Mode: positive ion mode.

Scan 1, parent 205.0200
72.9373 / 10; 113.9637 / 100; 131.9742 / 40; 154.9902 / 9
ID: Reads as inorganic or metal-containing ion. Observed at 531 s.

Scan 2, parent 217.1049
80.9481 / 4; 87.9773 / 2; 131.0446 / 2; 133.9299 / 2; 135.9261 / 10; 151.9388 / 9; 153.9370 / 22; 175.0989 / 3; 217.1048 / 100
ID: Reads as inorganic or metal-containing ion. Observed at 532 s.

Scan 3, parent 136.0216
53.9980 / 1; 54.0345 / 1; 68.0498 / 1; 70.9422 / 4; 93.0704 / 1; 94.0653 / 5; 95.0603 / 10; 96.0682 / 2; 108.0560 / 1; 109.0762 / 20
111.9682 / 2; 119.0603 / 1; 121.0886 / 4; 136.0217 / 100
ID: Best ion formula, uncertain: C7H6NS+. Observed at 533 s.

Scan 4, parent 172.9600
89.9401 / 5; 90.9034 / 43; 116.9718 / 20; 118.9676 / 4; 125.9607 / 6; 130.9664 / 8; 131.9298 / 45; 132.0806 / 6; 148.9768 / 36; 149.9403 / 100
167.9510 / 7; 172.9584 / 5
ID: Reads as inorganic or metal-containing ion. Observed at 535 s.

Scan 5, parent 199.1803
74.0966 / 100 (C4H12N+ (loss of C7H11NO)); 76.9331 / 7; 90.9766 / 10; 100.0758 / 28 (C5H10NO+ (loss of C6H13N)); 115.9640 / 17; 117.9595 / 71; 133.9746 / 4; 134.9724 / 6; 135.9703 / 24; 158.1538 / 7 (C9H20NO+ (loss of C2H3N))
199.1798 / 29 (C11H23N2O+ (precursor))
ID: Ion C11H23N2O+, likely [M+H]+ of C11H22N2O; structure open. Observed at 536 s.
Candidates for C11H22N2O [M+H]+, with the chance of each: 3-cyclohexyl-1,1-diethylurea, CCN(CC)C(=O)NC1CCCCC1 (49%); not listed (51%)

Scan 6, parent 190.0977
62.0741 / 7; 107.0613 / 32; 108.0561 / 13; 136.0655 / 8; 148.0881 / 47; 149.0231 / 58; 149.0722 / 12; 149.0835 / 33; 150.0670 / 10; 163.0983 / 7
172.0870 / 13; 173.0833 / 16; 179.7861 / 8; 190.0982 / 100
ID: Ion C10H12N3O+, likely [M+H]+ of C10H11N3O; structure open. Observed at 538 s.

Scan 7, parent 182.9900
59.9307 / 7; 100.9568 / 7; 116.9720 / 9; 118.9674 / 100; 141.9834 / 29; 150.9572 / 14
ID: Reads as inorganic or metal-containing ion. Observed at 540 s.

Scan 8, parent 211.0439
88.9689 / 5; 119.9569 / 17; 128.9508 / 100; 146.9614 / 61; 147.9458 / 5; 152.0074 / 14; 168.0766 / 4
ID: Reads as inorganic or metal-containing ion. Observed at 540 s.

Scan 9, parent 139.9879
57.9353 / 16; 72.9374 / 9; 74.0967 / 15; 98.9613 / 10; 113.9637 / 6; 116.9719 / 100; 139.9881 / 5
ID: Reads as inorganic or metal-containing ion. Observed at 541 s.

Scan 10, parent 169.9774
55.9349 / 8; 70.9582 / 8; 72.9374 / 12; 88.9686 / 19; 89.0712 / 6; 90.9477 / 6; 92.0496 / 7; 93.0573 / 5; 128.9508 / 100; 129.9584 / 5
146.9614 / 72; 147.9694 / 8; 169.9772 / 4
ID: Reads as inorganic or metal-containing ion. Observed at 541 s.

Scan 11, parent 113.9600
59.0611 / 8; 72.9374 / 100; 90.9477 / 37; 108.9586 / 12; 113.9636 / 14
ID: Reads as inorganic or metal-containing ion. Observed at 543 s.

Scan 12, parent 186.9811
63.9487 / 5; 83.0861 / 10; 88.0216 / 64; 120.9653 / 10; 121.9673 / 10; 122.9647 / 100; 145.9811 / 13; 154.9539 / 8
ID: Mass differences fit CH2O2 + H2O to 122.9647. Observed at 544 s.

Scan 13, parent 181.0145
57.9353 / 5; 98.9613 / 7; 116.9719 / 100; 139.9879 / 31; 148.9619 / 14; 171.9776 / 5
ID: Reads as inorganic or metal-containing ion. Observed at 544 s.

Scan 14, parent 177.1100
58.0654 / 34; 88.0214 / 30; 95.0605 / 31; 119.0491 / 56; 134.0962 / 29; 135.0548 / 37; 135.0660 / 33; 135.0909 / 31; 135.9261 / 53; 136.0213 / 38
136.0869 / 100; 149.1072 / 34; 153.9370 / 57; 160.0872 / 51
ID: Low-mass fragments fit 95.0605 C5H7N2+, 58.0654 C3H8N+. Observed at 545 s.

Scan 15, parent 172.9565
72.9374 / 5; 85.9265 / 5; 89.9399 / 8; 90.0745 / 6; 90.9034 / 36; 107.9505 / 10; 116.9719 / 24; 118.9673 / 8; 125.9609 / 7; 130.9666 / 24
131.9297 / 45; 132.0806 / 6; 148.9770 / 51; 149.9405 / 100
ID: Reads as inorganic or metal-containing ion. Observed at 546 s.

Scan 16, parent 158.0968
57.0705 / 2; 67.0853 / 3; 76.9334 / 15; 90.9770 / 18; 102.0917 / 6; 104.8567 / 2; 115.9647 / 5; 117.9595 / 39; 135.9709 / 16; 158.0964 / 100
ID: Reads as inorganic or metal-containing ion. Observed at 547 s.

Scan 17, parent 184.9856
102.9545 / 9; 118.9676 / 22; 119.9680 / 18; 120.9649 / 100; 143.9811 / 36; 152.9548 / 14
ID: Reads as inorganic or metal-containing ion. Observed at 550 s.

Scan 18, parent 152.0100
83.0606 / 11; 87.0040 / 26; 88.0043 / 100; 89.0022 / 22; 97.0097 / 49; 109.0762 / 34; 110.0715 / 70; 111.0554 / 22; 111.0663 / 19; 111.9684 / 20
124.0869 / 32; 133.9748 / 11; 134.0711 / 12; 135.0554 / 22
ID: Unassigned. Observed at 551 s.

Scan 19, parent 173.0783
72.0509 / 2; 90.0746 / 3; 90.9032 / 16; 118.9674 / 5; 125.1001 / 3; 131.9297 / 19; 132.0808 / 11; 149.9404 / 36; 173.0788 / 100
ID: Reads as inorganic or metal-containing ion. Observed at 554 s.

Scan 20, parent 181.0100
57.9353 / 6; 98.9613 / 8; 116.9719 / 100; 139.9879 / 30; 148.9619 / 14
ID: Reads as inorganic or metal-containing ion. Observed at 555 s.

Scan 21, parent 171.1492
55.0546 / 5 (C4H7+ (loss of C5H12N2O)); 72.0447 / 65 (C3H6NO+ (loss of C6H13N)); 72.9374 / 43; 83.0857 / 18 (C6H11+ (loss of C3H8N2O)); 88.9321 / 5; 89.0711 / 90 (C3H9N2O+ (loss of C6H10)); 90.9479 / 11; 99.9481 / 5; 116.9718 / 16; 125.9610 / 6
129.9588 / 12; 147.9698 / 20; 148.9773 / 15; 171.1493 / 100 (C9H19N2O+ (precursor))
ID: Tentatively 3-Cyclohexyl-1,1-dimethylurea, CN(C)C(=O)NC1CCCCC1 (C9H18N2O, [M+H]+). Observed at 558 s.
Candidates for C9H18N2O [M+H]+, with the chance of each: 3-Cyclohexyl-1,1-dimethylurea, CN(C)C(=O)NC1CCCCC1 (58%); not listed (42%)

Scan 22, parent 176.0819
97.0041 / 6; 134.0714 / 24 (C7H8N3+ (loss of C2H2O)); 135.0557 / 8 (C7H7N2O+ (loss of C2H3N)); 136.0987 / 8; 148.0863 / 7 (C8H10N3+ (loss of CO)); 153.9373 / 14; 176.0809 / 100 (C9H10N3O+ (precursor))
ID: Best ion formula, uncertain: C9H10N3O+. Observed at 558 s.

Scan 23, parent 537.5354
124.9127 / 4; 281.2956 / 33 (C18H37N2+); 282.2785 / 100 (C18H36NO+); 283.2824 / 8; 299.3059 / 13 (C18H39N2O+)
ID: Tentatively N-[2-(hexadecanoylamino)ethyl]hexadecanamide, CCCCCCCCCCCCCCCC(=O)NCCNC(=O)CCCCCCCCCCCCCCC or a related isomer (C34H68N2O2, [M+H]+). Observed at 559 s.
Candidates for C34H68N2O2 [M+H]+, with the chance of each: N-[2-(hexadecanoylamino)ethyl]hexadecanamide, CCCCCCCCCCCCCCCC(=O)NCCNC(=O)CCCCCCCCCCCCCCC (68%); not listed (32%)

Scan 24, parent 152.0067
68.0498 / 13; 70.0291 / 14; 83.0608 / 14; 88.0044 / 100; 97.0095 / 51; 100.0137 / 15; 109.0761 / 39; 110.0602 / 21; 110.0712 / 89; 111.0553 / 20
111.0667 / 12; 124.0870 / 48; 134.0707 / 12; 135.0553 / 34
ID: No annotation. Observed at 562 s.

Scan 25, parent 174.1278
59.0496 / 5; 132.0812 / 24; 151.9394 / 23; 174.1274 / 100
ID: Ion C12H16N+, likely [M+H]+ of C12H15N; structure open. Observed at 563 s.

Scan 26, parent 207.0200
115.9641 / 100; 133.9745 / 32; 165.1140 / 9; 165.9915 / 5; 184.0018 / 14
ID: Reads as inorganic or metal-containing ion. This scan alone may not settle the call. Observed at 564 s.

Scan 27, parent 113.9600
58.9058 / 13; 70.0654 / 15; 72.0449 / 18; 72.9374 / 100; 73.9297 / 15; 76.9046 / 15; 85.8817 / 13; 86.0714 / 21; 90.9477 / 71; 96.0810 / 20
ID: Reads as inorganic or metal-containing ion. This scan alone may not settle the call. Observed at 564 s.

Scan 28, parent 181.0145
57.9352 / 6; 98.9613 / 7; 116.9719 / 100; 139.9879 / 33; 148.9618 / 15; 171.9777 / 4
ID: Reads as inorganic or metal-containing ion. Observed at 565 s.

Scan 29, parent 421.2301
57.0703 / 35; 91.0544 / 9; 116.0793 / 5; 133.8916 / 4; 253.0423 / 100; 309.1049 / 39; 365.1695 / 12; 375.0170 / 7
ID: Candidate ion formulas, none certain: C26H33N2OS+ (81% of fragment height). Top candidate: [M+H]+ of C26H32N2OS. Under C26H33N2OS+: fragments: 365.1695 C22H25N2OS+, 309.1049 C18H17N2OS+, 253.0423 C14H9N2OS+, 91.0544 C7H7+, 57.0703 C4H9+. Observed at 566 s.

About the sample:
Source: Rattus
Mass spectrometer: Q Exactive
Study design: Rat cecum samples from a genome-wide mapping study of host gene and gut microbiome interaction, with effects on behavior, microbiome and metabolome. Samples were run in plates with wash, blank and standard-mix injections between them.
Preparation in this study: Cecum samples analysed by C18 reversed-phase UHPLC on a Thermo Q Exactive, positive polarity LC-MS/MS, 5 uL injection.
Material: cecum
Method: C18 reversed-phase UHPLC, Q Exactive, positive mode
Title: SEED - Rat Cecum
